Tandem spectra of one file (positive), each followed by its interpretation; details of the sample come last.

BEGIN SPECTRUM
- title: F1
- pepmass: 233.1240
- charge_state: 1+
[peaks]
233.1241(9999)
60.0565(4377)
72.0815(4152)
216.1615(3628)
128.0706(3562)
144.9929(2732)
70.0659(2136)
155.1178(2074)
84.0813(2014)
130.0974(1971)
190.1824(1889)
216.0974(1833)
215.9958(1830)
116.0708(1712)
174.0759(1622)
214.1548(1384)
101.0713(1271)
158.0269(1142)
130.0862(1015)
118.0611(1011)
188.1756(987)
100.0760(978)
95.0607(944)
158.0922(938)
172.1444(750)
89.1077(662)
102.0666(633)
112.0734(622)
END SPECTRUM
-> Ion C8H17N4O4+, likely [M+H]+ of C8H16N4O4; structure open. Likely class: Carboxylic acids and derivatives. Confidence 0.78. Retention time: 11.8 min. CE 30.
Peaks:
  70.0659 C4H8N+
  72.0815 C4H10N+
  84.0813 C5H10N+
  89.1077 C4H13N2+
  95.0607 C5H7N2+
  100.0760 C5H10NO+
  101.0713 C4H9N2O+
  102.0666 C3H8N3O+
  116.0708 C5H10NO2+
  118.0611 C3H8N3O2+
  128.0706 C6H10NO2+
  130.0862 C6H12NO2+
  130.0974 C5H12N3O+
  158.0922 C6H12N3O2+ loss of C2H5NO2
  174.0759 C7H12NO4+ loss of CH5N3
  216.0974 C8H14N3O4+ loss of NH3
  233.1241 C8H17N4O4+ precursor

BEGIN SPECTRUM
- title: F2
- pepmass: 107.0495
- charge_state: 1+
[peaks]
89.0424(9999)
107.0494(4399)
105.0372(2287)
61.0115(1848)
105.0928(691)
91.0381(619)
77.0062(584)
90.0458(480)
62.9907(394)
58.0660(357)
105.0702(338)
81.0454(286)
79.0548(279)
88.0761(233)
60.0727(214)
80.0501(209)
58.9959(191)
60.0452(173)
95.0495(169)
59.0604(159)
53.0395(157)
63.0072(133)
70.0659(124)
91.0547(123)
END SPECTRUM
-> Ion formula probably C7H7O+. Retention time: 11.7 min. CE 30.

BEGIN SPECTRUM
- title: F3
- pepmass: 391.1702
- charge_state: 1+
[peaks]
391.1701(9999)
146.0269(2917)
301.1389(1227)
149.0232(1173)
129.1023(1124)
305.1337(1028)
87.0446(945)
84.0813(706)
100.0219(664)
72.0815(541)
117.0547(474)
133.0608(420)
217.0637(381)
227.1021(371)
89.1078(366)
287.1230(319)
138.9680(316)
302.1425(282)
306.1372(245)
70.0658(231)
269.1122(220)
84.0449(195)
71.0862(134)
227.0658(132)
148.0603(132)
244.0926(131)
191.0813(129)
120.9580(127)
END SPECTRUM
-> Small ions: 117.0547 C5H9O3+, 89.1078 C4H13N2+, 87.0446 C4H7O2+, 84.0813 C5H10N+, 84.0449 C4H6NO+, 72.0815 C4H10N+, 70.0658 C4H8N+. Retention time: 11.3 min. CE 30.

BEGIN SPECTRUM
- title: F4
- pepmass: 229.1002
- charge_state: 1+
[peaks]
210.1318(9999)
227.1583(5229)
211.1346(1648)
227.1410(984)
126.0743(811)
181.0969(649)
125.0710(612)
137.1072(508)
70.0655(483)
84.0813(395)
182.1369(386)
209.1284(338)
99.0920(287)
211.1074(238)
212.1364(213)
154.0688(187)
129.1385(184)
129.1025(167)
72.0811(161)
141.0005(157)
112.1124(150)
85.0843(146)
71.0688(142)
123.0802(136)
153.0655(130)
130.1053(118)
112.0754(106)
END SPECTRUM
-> Ion formula probably C10H17N2O2S+. This spectrum alone may not be enough to confirm it. Some main peaks are unassigned, so the spectrum may be mixed. Retention time: 12.0 min. CE 30.

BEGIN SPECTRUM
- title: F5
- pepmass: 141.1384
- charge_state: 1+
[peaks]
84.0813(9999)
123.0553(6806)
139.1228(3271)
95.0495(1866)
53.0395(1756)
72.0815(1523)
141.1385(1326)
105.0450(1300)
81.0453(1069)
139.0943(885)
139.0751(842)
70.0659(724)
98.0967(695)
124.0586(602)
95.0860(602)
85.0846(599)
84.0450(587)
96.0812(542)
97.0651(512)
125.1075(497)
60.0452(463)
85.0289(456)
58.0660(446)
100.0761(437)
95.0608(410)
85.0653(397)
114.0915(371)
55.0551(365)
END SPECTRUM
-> Ion C8H17N2+, likely [M+H]+ of C8H16N2; structure open. The spectrum may be mixed. Retention time: 11.2 min. CE 30.

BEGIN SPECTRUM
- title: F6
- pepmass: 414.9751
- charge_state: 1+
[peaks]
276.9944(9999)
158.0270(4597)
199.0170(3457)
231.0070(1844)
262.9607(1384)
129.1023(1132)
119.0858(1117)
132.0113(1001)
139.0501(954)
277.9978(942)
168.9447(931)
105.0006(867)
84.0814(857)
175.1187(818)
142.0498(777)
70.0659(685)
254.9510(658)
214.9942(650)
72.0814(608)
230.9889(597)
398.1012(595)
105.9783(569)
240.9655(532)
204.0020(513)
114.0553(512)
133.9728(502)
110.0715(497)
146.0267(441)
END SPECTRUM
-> Small ions: 142.0498 C6H8NO3+, 139.0501 C6H7N2O2+, 119.0858 C9H11+, 114.0553 C5H8NO2+, 84.0814 C5H10N+, 72.0814 C4H10N+, 70.0659 C4H8N+. Formula candidates: C10H11N2O12S2+ 0.16. Retention time: 11.3 min. CE 30.

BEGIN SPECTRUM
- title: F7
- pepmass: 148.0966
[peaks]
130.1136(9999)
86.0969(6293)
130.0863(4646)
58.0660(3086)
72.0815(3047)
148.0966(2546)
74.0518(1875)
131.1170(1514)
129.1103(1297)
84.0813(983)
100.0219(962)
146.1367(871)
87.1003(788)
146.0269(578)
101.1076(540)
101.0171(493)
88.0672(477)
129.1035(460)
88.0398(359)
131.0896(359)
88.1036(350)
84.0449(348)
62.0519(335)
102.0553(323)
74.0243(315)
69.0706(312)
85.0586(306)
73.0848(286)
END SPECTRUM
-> Ion formula C6H14NO3+; adduct and structure open. Confidence 0.98. The spectrum may be mixed. Retention time: 11.7 min. CE 30.
Peaks:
  58.0660 C3H8N+ loss of C3H6O3
  72.0815 C4H10N+ loss of C2H4O3
  84.0813 C5H10N+ loss of CH2O2 + H2O
  86.0969 C5H12N+ loss of CH2O3
  130.0863 C6H12NO2+ loss of H2O
  148.0966 C6H14NO3+ precursor

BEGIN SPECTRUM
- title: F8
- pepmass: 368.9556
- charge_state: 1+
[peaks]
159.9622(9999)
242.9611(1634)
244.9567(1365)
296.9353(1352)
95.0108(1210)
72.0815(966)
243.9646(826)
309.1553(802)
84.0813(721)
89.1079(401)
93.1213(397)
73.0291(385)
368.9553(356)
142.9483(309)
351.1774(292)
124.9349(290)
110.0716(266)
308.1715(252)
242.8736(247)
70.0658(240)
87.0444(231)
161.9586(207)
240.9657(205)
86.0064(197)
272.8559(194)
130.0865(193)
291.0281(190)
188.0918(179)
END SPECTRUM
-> Small ions: 84.0813 C5H10N+, 72.0815 C4H10N+. Retention time: 12.0 min. CE 30.

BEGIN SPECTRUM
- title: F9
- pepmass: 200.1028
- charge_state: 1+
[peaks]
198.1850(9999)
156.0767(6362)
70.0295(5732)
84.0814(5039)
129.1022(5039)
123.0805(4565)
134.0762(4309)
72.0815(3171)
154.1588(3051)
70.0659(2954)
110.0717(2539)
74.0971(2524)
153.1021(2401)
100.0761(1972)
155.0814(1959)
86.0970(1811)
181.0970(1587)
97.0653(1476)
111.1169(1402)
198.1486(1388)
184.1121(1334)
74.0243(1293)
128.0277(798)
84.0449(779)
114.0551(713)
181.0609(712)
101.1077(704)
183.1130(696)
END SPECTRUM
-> Ion formula probably C8H14N3O3+. This spectrum alone may not be enough to confirm it. Confidence 0.77. Retention time: 11.8 min. CE 30.
Structure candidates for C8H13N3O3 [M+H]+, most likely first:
  3-[(2S,5S)-5-methyl-3,6-dioxopiperazin-2-yl]propanamide, CC1NC(=O)C(CCC(N)=O)NC1=O: 0.19
  not listed: 0.81
Peaks:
  70.0295 C3H4NO+
  70.0659 C4H8N+
  72.0815 C4H10N+
  74.0243 C2H4NO2+
  74.0971 C4H12N+
  84.0449 C4H6NO+
  84.0814 C5H10N+
  86.0970 C5H12N+
  97.0653 C6H9O+
  100.0761 C5H10NO+
  101.1077 C5H13N2+ loss of C3HNO3
  110.0717 C5H8N3+ loss of C3H6O3
  114.0551 C5H8NO2+ loss of C3H6N2O
  129.1022 C6H13N2O+ loss of C2HNO2
  155.0814 C7H11N2O2+ loss of CH3NO
  156.0767 C6H10N3O2+ loss of C2H4O

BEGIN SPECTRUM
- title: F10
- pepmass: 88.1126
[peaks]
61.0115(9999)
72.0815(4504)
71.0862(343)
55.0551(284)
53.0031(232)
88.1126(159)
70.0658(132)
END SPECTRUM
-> Ion formula probably C5H14N+. Some main peaks are unassigned, so the spectrum may be mixed. Retention time: 11.2 min. CE 30.

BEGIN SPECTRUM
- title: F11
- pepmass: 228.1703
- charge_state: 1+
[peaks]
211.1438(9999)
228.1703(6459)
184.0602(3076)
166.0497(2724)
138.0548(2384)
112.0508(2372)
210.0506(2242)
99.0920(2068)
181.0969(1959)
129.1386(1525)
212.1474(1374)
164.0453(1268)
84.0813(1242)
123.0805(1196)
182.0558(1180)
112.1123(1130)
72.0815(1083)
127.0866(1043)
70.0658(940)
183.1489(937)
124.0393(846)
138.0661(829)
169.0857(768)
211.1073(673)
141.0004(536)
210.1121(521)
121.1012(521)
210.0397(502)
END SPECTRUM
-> Ion formula probably C11H22N3O2+. Confidence 0.86. Retention time: 11.3 min. CE 30.
Peaks:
  70.0658 C4H8N+
  72.0815 C4H10N+
  84.0813 C5H10N+
  99.0920 C5H11N2+
  112.0508 C4H6N3O+
  112.1123 C7H14N+
  121.1012 C9H13+
  123.0805 C8H11O+
  124.0393 C6H6NO2+
  127.0866 C6H11N2O+
  129.1386 C7H17N2+ loss of C4H5NO2
  183.1489 C10H19N2O+ loss of CH3NO
  211.1438 C11H19N2O2+ loss of NH3
  228.1703 C11H22N3O2+ precursor

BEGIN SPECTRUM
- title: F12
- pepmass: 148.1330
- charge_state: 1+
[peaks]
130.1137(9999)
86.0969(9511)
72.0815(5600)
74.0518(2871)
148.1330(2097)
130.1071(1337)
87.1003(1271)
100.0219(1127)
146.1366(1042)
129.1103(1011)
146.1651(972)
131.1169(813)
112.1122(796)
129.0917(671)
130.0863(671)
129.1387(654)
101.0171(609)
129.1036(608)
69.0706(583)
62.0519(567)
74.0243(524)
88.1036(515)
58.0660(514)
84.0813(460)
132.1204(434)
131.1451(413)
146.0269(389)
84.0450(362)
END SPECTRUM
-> Ion formula probably C7H18NO2+. The spectrum may be mixed. Retention time: 12.0 min. CE 30.

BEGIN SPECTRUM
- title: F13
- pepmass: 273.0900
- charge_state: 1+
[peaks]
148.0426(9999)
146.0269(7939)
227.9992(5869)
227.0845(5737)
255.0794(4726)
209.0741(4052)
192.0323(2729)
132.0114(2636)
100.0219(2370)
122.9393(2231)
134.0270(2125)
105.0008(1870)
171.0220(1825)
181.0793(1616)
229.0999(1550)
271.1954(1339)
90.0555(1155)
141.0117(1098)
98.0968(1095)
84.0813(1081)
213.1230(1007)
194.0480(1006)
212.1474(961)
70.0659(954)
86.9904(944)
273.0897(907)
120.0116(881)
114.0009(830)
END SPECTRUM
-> Ion formula probably C11H17N2O4S+. Confidence 0.80. Retention time: 12.2 min. CE 30.
Peaks:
  70.0659 C4H8N+
  84.0813 C5H10N+
  86.9904 C3H3OS+
  90.0555 C3H8NO2+
  98.0968 C6H12N+
  100.0219 C4H6NS+
  105.0008 C3H5O2S+
  114.0009 C4H4NOS+
  120.0116 C3H6NO2S+
  132.0114 C4H6NO2S+
  134.0270 C4H8NO2S+
  141.0117 C5H5N2OS+
  146.0269 C5H8NO2S+
  148.0426 C5H10NO2S+
  171.0220 C6H7N2O2S+
  181.0793 C9H13N2S+ loss of C2H4O4
  192.0323 C6H10NO4S+ loss of C5H7N
  194.0480 C6H12NO4S+ loss of C5H5N
  209.0741 C10H13N2OS+ loss of CH2O2 + H2O
  213.1230 C10H17N2O3+ loss of COS
  227.0845 C10H15N2O2S+ loss of CH2O2
  229.0999 C10H17N2O2S+ loss of CO2
  255.0794 C11H15N2O3S+ loss of H2O
  273.0897 C11H17N2O4S+ precursor

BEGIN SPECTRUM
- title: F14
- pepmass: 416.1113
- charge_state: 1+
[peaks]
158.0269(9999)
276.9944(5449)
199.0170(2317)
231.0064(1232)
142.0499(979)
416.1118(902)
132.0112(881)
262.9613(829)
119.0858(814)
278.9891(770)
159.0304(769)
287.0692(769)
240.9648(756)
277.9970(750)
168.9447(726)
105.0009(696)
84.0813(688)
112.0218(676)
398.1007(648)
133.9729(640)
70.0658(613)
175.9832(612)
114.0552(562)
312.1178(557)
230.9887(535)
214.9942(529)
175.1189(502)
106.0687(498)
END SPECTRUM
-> Formula candidates: C16H22N3O8S+ 0.59. If right, neutral C16H21N3O8S, [M+H]+. Under C16H22N3O8S+: peaks explained: 398.1007 C16H20N3O7S+, 312.1178 C13H18N3O6+, 287.0692 C11H15N2O5S+, 231.0064 C7H7N2O5S+, 199.0170 C7H7N2O3S+, 175.9832 C4H2NO7+, 168.9447 C2HO7S+, 158.0269 C6H8NO2S+, 142.0499 C6H8NO3+, 133.9729 C2NO6+, 132.0112 C4H6NO2S+, 119.0858 C9H11+, 114.0552 C5H8NO2+, 112.0218 C5H6NS+, 106.0687 C4H12NS+, 105.0009 C3H5O2S+, 84.0813 C5H10N+, 70.0658 C4H8N+. Retention time: 11.3 min. CE 30.

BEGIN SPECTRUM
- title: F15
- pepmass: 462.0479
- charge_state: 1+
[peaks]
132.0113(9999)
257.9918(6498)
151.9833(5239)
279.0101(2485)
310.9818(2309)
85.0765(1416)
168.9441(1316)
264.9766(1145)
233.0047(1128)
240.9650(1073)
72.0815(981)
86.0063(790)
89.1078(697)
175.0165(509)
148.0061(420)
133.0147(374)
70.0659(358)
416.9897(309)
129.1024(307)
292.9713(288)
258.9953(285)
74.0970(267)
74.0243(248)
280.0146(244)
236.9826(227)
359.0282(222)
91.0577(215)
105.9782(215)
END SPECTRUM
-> Small ions: 89.1078 C4H13N2+, 85.0765 C4H9N2+, 72.0815 C4H10N+. Formula candidates: C12H20N3O12S2+ 0.18; C14H17N5O9PS+ 0.17. Retention time: 11.9 min. CE 30.

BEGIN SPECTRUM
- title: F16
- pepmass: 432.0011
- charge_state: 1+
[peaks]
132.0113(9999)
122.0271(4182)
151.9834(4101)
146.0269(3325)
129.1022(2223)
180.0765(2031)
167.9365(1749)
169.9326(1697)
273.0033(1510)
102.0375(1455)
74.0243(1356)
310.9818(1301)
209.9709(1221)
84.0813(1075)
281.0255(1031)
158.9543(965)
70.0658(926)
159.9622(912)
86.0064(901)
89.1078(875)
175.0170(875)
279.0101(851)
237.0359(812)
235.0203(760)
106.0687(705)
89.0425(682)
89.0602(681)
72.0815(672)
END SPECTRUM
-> Small ions: 89.1078 C4H13N2+, 89.0602 C4H9O2+, 84.0813 C5H10N+, 74.0243 C2H4NO2+, 72.0815 C4H10N+, 70.0658 C4H8N+. Retention time: 11.3 min. CE 30.

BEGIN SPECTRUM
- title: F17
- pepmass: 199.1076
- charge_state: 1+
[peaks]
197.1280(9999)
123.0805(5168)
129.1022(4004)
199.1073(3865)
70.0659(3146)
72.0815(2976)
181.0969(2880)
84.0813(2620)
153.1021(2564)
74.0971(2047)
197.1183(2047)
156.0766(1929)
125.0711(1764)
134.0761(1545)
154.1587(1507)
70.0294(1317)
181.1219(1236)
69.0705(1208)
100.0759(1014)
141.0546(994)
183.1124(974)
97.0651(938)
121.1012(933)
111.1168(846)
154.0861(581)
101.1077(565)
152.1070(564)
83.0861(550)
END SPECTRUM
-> Ion formula C9H15N2O3+; adduct and structure open. Confidence 0.99. Retention time: 12.0 min. CE 30.
Peaks:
  69.0705 C5H9+
  70.0294 C3H4NO+
  70.0659 C4H8N+
  72.0815 C4H10N+
  74.0971 C4H12N+
  83.0861 C6H11+
  84.0813 C5H10N+
  97.0651 C6H9O+
  100.0759 C5H10NO+ loss of C4H5NO2
  101.1077 C5H13N2+ loss of C4H2O3
  111.1168 C8H15+ loss of CN2O3
  123.0805 C8H11O+ loss of CH4N2O2
  125.0711 C6H9N2O+ loss of C3H6O2
  129.1022 C6H13N2O+ loss of C3H2O2
  141.0546 C7H9O3+ loss of C2H6N2
  153.1021 C8H13N2O+ loss of CH2O2
  154.0861 C8H12NO2+ loss of CH3NO
  181.0969 C9H13N2O2+ loss of H2O
  199.1073 C9H15N2O3+ precursor

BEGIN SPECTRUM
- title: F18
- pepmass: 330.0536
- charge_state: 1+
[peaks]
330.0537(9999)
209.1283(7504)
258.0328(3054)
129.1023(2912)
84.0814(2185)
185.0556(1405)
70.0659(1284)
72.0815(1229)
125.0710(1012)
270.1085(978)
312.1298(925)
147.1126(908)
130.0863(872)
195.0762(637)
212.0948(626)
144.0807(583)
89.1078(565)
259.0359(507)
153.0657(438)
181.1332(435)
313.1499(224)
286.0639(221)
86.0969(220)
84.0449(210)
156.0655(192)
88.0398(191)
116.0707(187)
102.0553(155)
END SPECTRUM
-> Small ions: 144.0807 C10H10N+, 89.1078 C4H13N2+, 84.0814 C5H10N+, 72.0815 C4H10N+, 70.0659 C4H8N+. Retention time: 11.3 min. CE 30.

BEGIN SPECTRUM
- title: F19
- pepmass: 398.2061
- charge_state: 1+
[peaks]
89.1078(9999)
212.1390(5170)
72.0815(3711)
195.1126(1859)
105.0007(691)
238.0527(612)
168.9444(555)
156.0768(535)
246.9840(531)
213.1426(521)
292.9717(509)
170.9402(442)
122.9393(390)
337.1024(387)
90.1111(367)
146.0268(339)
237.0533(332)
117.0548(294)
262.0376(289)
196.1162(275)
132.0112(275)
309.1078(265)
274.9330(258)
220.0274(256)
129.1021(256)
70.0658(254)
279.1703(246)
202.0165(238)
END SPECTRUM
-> Small ions: 156.0768 C6H10N3O2+, 89.1078 C4H13N2+, 72.0815 C4H10N+. Retention time: 12.1 min. CE 30.

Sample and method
Organism: Mus musculus gut microbiota
Instrument: Thermo Q Exactive Orbitrap
Sample metadata: treatment: 13C-cellulose; material: culture medium of fecal microbiota; dose: 4 g/L; time: 24 h; method: HILIC positive mode; matrix: Media
Title: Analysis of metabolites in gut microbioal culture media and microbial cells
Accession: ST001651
